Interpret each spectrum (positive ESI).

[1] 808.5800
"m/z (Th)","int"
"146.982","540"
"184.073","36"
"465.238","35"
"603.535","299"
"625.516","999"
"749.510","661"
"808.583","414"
Ion formula probably C44H84NNaO8P+. Likely class: Glycerophospholipids. (p = 0.64). RT = 20.9 min.
Peak assignments: 146.982 C2H5NaO4P+; 603.535 C39H71O4+; 749.510 C41H75NaO8P+ loss of C3H9N; 808.583 precursor

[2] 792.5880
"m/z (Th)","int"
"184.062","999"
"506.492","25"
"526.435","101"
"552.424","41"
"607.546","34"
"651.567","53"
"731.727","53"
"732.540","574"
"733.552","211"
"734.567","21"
Ion formula probably C46H83NO7P+. A better scan would help confirm this. RT = 20.0 min

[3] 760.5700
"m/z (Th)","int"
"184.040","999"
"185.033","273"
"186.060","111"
Ion formula probably C45H78NO8+. A better scan would help confirm this. RT = 19.4 min

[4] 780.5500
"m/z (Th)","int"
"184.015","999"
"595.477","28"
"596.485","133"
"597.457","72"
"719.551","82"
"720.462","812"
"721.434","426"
Probably PC 36:5, C44H78NO8P, as [M+H]+. Some main peaks are unassigned, so the spectrum may be mixed. RT = 17.8 min

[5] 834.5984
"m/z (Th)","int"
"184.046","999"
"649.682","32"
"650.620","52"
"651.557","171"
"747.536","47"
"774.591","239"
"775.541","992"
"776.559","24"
Ion formula probably C48H85NO8P+. A better scan would help confirm this. RT = 19.9 min

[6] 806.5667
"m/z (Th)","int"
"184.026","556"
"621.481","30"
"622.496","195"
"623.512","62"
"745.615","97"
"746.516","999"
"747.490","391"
Ion formula probably C46H81NO8P+. A better scan would help confirm this. RT = 17.9 min

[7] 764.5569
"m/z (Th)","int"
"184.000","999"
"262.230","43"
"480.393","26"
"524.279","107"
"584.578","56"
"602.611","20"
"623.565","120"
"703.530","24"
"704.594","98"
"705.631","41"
Probably PC O-36:6, C44H78NO7P, as [M+H]+. A better scan would help confirm this. (p = 0.75). RT = 18.6 min.
Peak assignments: 184.000 C3H7NO6P+; 524.279 C27H43NO7P+; 584.578 C40H74NO+; 623.565 C42H73NO2+•

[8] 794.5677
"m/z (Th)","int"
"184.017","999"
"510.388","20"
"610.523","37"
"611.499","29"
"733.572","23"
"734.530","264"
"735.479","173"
Ion formula probably C45H81NO8P+. A better scan would help confirm this. RT = 18.2 min

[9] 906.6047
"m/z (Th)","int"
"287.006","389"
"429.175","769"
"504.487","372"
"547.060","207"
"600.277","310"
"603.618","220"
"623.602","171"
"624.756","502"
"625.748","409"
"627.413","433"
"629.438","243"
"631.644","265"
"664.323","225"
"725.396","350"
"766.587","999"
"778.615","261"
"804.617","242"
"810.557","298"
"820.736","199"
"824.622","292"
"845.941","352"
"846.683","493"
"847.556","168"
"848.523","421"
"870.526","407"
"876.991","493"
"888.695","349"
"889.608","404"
Ion formula probably C47H89NO13P+. This ion alone may not settle the call. RT = 18.0 min

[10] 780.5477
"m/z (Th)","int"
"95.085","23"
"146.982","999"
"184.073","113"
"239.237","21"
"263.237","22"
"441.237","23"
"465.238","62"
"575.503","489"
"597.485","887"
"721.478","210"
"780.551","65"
Ion C42H80NNaO8P+, likely [M+Na]+ of C42H80NO8P; structure open. (p = 0.83). RT = 19.2 min.
Peak assignments: 146.982 C2H5NaO4P+; 465.238 C23H39NaO6P+; 721.478 C39H71NaO8P+ loss of C3H9N; 780.551 precursor

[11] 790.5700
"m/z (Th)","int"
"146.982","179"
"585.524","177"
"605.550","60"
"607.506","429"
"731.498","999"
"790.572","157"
Ion C44H82NNaO7P+, likely [M+Na]+ of C44H82NO7P; structure open. Likely class: Glycerophospholipids. (p = 0.77). RT = 20.1 min.
Peak assignments: 146.982 C2H5NaO4P+; 605.550 C39H73O4+; 731.498 C41H73NaO7P+ loss of C3H9N; 790.572 precursor

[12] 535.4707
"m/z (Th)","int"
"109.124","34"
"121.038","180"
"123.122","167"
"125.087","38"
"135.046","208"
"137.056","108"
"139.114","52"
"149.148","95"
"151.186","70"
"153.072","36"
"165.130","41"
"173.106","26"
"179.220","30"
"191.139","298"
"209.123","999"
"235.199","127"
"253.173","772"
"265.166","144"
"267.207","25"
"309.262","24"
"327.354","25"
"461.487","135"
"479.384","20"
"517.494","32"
Ion formula probably C34H63O4+. A better scan would help confirm this. RT = 18.1 min

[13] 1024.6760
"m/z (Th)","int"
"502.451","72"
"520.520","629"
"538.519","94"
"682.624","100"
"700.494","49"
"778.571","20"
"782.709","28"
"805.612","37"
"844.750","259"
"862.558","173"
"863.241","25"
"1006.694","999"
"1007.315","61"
Ion formula probably C52H98NO18+. Some main peaks are unassigned, so the spectrum may be mixed. RT = 17.8 min

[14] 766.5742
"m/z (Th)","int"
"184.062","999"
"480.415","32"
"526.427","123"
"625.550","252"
Ion formula probably C44H81NO7P+. RT = 19.7 min

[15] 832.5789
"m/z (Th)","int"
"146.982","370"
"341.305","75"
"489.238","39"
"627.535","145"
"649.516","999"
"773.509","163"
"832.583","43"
A weak lead: PC 38:4, C46H84NO8P, [M+Na]+. (p = 0.50). RT = 20.8 min.
Peak assignments: 146.982 C2H5NaO4P+; 341.305 C21H41O3+; 627.535 C41H71O4+; 773.509 C43H75NaO8P+ loss of C3H9N; 832.583 precursor

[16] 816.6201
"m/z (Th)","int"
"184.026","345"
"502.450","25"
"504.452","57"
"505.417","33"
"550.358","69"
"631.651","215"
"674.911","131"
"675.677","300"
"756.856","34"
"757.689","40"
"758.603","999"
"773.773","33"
Ion formula probably C44H87N3O8P+. This ion alone may not settle the call. (p = 0.59). RT = 19.3 min.
Peak assignments: 631.651 C42H83N2O+; 758.603 C43H85NO7P+ loss of CH2N2O

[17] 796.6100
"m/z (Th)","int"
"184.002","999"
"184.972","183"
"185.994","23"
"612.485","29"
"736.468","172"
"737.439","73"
Ion formula probably C46H85NO7P+. The selected precursor is its M+2 isotope peak. RT = 20.2 min

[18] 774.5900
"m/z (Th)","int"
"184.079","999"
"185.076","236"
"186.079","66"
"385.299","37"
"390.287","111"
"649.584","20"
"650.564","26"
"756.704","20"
Ion formula probably C46H80NO8+. A better scan would help confirm this. Some main peaks are unassigned, so the spectrum may be mixed. RT = 20.0 min

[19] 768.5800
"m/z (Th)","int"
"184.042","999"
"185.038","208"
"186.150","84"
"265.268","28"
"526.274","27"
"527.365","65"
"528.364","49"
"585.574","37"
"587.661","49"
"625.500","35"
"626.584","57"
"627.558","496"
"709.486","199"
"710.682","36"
Ion formula probably C44H81NO7P+. The selected precursor is its M+2 isotope peak. RT = 19.9 min

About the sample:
Species: Homo sapiens
Mass spectrometer: LTQ Velos ETD
Material: blood plasma
Method: LC-MS/MS lipidomics, positive mode
Clinical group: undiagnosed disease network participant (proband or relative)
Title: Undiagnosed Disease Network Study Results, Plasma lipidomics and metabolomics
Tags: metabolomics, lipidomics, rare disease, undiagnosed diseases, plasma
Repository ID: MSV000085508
